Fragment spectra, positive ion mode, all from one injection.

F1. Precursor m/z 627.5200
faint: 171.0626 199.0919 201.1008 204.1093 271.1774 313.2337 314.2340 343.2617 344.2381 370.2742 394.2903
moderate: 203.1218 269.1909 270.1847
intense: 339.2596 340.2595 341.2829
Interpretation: Best ion formula, uncertain: C41H69O4+. The selected precursor is its M+2 isotope peak. Eluted at 1466 s.

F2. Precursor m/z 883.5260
faint: 293.1839 311.1632 641.5134 865.6030
moderate: 313.2061 367.2172
intense: 623.5162 [C45H67O+]
Interpretation: Likely the lipid PI 38:6 (C47H79O13P, [M+H]+). A better scan would help confirm this. Estimated probability 0.89. Eluted at 1430 s.

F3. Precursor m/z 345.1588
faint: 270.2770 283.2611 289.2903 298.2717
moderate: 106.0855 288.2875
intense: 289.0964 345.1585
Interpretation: Neutral losses: C4H8 to 289.0964. Low-mass fragments fit 106.0855 C4H12NO2+. Formula: undetermined. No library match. Eluted at 1474 s.

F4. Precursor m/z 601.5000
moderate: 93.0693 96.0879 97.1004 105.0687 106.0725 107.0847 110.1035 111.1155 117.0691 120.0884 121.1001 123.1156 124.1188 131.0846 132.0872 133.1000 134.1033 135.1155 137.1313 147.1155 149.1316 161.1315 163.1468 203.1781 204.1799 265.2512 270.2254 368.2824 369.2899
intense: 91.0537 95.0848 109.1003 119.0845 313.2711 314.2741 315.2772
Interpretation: Low-mass fragments fit 163.1468 C12H19+, 161.1315 C12H17+, 149.1316 C11H17+, 147.1155 C11H15+, 137.1313 C10H17+, 135.1155 C10H15+, 133.1000 C10H13+, 131.0846 C10H11+, 123.1156 C9H15+, 121.1001 C9H13+, 119.0845 C9H11+, 117.0691 C9H9+, 111.1155 C8H15+, 109.1003 C8H13+, 107.0847 C8H11+, 105.0687 C8H9+, 97.1004 C7H13+, 95.0848 C7H11+, 93.0693 C7H9+, 91.0537 C7H7+. Commonly read as 91.0537 (benzyl or tropylium), though other structures fit. Formula: undetermined. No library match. Eluted at 1454 s.

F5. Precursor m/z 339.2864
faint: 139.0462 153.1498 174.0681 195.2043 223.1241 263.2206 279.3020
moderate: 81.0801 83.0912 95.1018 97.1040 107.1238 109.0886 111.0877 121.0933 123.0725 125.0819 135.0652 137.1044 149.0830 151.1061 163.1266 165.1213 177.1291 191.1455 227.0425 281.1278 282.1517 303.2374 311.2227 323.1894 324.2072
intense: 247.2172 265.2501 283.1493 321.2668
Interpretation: Best ion formula, uncertain: C21H39O3+. Some main peaks are unassigned, so the spectrum may be mixed. Eluted at 1481 s.

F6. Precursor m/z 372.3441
moderate: 283.2610 [C18H35O2+ (loss of C4H11NO)]
intense: 129.0900 [C7H13O2+] 270.2770 [C17H36NO+] 372.3439 [C22H46NO3+ (precursor)]
Interpretation: Best ion formula, uncertain: C22H46NO3+. Estimated probability 0.88. Eluted at 1483 s.

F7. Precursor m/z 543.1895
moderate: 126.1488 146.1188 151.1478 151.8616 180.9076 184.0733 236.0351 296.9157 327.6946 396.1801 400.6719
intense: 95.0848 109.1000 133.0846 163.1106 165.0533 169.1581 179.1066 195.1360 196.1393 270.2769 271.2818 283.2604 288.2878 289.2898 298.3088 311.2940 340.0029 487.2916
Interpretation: Low-mass fragments fit 163.1106 C11H15O+, 133.0846 C6H13O3+, 109.1000 C8H13+, 95.0848 C7H11+. Commonly read as 133.0846 (polyethylene glycol unit), though other structures fit. Formula: undetermined. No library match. Eluted at 1431 s.

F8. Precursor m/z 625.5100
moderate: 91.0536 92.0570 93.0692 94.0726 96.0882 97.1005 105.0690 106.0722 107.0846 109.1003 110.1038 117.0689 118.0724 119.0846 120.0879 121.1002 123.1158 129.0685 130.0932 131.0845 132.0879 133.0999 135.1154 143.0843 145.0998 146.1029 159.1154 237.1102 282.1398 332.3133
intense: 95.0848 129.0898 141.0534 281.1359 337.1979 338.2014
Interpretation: Low-mass fragments fit 159.1154 C12H15+, 145.0998 C11H13+, 143.0843 C11H11+, 141.0534 C7H9O3+, 135.1154 C10H15+, 133.0999 C10H13+, 131.0845 C10H11+, 129.0898 C7H13O2+, 129.0685 C10H9+, 123.1158 C9H15+, 121.1002 C9H13+, 119.0846 C9H11+, 117.0689 C9H9+, 109.1003 C8H13+, 107.0846 C8H11+, 105.0690 C8H9+, 97.1005 C7H13+, 95.0848 C7H11+, 93.0692 C7H9+, 91.0536 C7H7+. Commonly read as 91.0536 (benzyl or tropylium), though other structures fit. Candidate ion formulas, none certain: C36H69N2O6+ 0.49. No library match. Eluted at 1439 s.

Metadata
Organism or sample type: Homo sapiens
MS platform: LTQ Orbitrap Velos
Preparation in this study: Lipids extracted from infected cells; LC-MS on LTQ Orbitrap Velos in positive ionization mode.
Run details: dose: MOI 5; method: lipidomics, positive ionization, LTQ Orbitrap Velos; treatment: icSARS-CoV delta ORF6 mutant infection; material: cells; strain: 2B4; time: 72 h post-infection
Data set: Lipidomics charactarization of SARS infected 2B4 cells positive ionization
Keywords: proteomics
